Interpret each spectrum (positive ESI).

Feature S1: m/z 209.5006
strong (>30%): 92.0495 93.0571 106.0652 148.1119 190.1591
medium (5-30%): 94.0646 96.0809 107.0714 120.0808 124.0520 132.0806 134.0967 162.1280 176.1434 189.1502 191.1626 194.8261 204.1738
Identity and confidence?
Unknown. Observed at 465 s.

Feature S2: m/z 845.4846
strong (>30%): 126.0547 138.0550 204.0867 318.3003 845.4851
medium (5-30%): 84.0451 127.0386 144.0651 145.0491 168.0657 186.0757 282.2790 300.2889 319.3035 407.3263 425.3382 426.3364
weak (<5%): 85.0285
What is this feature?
By mass alone: 144.0651 C6H10NO3+, 85.0285 C4H5O2+, 84.0451 C4H6NO+. Observed at 467 s.

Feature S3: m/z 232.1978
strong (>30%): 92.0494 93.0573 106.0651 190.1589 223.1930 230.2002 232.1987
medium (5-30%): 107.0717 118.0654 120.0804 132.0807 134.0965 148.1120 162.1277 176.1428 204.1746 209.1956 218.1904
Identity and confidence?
Not annotated. Observed at 484 s.

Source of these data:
Source: Xestospongia (sponge)
Run details: setting: Solomon Islands; material: frozen sponge tissue; method: C18 reversed phase, positive ESI, Bruker ImpactII Qq-TOF; extract: dichloromethane-methanol (1:1)
Title: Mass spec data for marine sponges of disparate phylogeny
Keywords: Marine sponge, Natural products
